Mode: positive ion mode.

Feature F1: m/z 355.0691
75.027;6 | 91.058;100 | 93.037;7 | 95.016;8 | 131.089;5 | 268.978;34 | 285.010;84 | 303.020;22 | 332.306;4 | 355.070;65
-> Reads as siloxane background ion. Retention 687 s.

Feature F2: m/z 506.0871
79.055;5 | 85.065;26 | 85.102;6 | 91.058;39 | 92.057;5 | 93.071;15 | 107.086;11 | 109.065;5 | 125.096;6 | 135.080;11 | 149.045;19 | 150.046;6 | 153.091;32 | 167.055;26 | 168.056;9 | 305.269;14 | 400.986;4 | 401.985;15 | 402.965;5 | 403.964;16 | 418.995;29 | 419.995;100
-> By mass alone: 168.056 C10H6N3+, 149.045 C5H9O5+, 125.096 C8H13O+, 109.065 C7H9O+, 107.086 C8H11+, 93.071 C7H9+, 85.102 C6H13+, 85.065 C5H9O+. No confident formula. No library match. Retention 690 s.

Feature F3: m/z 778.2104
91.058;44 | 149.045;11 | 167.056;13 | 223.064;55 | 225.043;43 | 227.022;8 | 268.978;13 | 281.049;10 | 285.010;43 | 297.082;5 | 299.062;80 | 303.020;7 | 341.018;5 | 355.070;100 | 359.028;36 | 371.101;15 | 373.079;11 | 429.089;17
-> Reads as siloxane background ion. Retention 693 s.

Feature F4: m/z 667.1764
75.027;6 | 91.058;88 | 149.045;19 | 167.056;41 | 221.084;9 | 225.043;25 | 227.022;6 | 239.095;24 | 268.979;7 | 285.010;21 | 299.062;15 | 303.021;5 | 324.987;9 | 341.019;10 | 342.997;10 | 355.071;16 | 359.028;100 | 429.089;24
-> Reads as siloxane background ion. Retention 709 s.

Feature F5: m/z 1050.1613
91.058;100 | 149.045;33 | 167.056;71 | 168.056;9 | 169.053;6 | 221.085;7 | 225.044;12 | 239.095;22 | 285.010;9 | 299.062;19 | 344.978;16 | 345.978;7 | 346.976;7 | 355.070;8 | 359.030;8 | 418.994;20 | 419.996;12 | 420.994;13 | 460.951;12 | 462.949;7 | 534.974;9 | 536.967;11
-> By mass alone: 168.056 C10H6N3+, 149.045 C5H9O5+. No confident formula. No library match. Retention 710 s.

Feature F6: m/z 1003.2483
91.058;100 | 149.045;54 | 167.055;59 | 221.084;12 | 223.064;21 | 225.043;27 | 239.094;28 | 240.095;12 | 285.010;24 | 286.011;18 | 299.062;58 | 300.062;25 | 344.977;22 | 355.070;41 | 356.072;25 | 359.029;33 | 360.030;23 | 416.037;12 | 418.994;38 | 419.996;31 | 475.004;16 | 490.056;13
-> Reads as siloxane background ion. Retention 714 s.

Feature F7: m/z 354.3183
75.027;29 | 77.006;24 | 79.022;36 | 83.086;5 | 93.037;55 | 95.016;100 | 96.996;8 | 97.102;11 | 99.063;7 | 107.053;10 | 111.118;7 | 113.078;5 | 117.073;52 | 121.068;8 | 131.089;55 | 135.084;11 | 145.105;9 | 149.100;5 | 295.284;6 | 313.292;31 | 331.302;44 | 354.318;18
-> By mass alone: 111.118 C8H15+, 97.102 C7H13+, 83.086 C6H11+. No confident formula. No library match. Retention 720 s.

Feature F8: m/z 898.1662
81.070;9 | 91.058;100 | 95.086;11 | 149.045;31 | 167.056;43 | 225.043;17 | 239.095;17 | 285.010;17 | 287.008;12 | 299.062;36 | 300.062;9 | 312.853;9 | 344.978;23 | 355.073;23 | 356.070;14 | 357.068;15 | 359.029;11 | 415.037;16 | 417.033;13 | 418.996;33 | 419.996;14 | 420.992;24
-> By mass alone: 149.045 C5H9O5+, 95.086 C7H11+, 81.070 C6H9+. No confident formula. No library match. Retention 733 s.

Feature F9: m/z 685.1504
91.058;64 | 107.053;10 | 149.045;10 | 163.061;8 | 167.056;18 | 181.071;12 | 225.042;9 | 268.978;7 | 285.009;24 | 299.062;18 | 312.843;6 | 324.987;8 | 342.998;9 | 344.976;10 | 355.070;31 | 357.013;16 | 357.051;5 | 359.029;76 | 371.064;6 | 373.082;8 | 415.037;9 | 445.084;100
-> Reads as siloxane background ion. Retention 735 s.

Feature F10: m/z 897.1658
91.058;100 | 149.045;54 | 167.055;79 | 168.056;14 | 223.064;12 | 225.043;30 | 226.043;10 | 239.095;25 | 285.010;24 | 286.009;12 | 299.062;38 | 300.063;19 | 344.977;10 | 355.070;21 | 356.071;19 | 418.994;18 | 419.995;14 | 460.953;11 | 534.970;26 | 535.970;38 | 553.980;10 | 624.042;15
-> Reads as siloxane background ion. Retention 737 s.

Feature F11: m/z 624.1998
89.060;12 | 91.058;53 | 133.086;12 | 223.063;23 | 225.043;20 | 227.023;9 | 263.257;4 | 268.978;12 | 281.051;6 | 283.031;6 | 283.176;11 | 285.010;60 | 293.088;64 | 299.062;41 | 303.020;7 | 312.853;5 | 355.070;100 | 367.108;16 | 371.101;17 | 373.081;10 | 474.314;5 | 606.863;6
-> Reads as siloxane background ion. Retention 753 s.

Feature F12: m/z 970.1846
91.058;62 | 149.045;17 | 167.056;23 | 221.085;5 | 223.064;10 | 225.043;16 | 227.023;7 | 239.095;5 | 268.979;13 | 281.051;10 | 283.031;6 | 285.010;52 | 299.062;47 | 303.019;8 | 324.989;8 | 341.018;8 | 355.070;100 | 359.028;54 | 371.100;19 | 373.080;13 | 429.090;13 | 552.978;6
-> Reads as siloxane background ion. Retention 763 s.

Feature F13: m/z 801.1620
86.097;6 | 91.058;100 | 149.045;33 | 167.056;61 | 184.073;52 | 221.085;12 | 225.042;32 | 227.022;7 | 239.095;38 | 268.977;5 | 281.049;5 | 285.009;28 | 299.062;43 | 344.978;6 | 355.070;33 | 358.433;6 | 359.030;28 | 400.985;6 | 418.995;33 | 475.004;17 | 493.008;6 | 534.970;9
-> Reads as siloxane background ion. Retention 764 s.

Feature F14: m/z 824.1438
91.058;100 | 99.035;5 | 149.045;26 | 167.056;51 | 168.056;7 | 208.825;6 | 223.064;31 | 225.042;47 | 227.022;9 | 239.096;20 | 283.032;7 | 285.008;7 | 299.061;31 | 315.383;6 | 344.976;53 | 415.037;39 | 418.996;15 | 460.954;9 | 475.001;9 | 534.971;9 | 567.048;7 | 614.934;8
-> Reads as siloxane background ion. Retention 771 s.

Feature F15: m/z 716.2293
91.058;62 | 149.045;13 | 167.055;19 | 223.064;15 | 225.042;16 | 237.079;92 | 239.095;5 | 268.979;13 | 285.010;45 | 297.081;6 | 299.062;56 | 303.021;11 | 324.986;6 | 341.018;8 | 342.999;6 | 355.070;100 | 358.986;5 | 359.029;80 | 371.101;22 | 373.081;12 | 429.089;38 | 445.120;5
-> Reads as siloxane background ion. Retention 774 s.

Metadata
Source given for the study: environmental samples
Instrument: Q Exactive
Preparation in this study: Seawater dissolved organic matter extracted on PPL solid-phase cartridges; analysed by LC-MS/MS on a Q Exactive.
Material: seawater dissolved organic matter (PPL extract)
Setting: coastal survey (SMART)
Extract: PPL solid phase extraction
Study: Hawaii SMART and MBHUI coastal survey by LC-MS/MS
Tags: DOM, Hawaii, Non-targeted LC-MS/MS
Repository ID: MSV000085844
